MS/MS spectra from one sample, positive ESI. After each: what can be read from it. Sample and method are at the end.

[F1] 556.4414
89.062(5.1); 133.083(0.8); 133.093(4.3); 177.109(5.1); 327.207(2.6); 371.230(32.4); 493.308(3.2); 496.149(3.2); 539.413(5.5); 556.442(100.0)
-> [M+NH4]+ of C28H58O9; a weak lead is Octaethylene glycol monododecyl ether, CCCCCCCCCCCCOCCOCCOCCOCCOCCOCCOCCOCCO or something close to it. A better scan would help confirm this. Retention 94 s.
Peaks:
- 556.442 C28H62NO9+ (precursor)
- 539.413 C28H59O9+
- 371.230 C16H35O9+
Ranked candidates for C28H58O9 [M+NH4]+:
- Octaethylene glycol monododecyl ether, CCCCCCCCCCCCOCCOCCOCCOCCOCCOCCOCCOCCO 0.54
- CCCCCCCCCCC(C)OCCOCCOCCOCCOCCOCCOCCOCCO (in silico) 0.03
- other 0.43

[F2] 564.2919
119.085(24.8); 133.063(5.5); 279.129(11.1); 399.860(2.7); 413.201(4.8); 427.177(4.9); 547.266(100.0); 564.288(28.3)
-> Best ion formula, uncertain: C33H42NO7+. Retention 92 s.
Peaks:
- 547.266 C33H39O7+
- 427.177 C24H27O7+
- 119.085 C9H11+

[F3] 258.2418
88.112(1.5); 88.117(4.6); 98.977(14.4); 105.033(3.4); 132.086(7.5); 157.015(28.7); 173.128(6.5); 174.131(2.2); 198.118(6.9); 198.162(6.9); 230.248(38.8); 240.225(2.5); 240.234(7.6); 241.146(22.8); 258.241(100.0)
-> Best ion formula, uncertain: C15H32NO2+. A better scan would help confirm this. Retention 80 s.

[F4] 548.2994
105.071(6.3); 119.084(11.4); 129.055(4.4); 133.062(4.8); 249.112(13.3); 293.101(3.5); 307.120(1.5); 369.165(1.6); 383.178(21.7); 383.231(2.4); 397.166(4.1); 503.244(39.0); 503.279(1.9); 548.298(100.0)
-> Losses from the precursor: C2H7N to 503.244. Small ions: 105.071 C8H9+. Formula: undetermined. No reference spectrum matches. Retention 99 s.

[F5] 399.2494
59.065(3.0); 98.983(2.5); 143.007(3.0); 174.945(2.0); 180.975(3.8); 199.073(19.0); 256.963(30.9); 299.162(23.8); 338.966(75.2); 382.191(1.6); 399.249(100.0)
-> Best ion formula, uncertain: C18H40O7P+. Retention 83 s.

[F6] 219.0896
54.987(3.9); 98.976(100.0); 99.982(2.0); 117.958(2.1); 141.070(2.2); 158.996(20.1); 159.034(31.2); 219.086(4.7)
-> Reads as metal adduct ion. Retention 78 s.

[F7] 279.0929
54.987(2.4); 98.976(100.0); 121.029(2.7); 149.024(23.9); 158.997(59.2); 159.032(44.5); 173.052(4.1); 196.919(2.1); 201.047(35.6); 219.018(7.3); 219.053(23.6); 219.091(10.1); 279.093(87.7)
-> Ion formula C18H16OP+; adduct and structure open. Much of the strong signal is not assigned to this ion. Retention 78 s.

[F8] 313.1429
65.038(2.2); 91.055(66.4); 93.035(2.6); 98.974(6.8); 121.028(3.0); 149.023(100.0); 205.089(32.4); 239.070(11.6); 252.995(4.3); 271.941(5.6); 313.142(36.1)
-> Likely Benzyl butyl phthalate, CCCCOC(=O)c1ccccc1C(=O)OCc1ccccc1 or a close isomer (C19H20O4, [M+H]+). Retention 93 s.
Peaks:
- 313.142 C19H21O4+ (precursor)
- 239.070 C15H11O3+
- 149.023 C8H5O3+
- 91.055 C7H7+
Ranked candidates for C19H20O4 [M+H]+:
- Benzyl butyl phthalate, CCCCOC(=O)c1ccccc1C(=O)OCc1ccccc1 0.45
- other 0.55

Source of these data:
Material: lipid standards
Run type: standard
Method: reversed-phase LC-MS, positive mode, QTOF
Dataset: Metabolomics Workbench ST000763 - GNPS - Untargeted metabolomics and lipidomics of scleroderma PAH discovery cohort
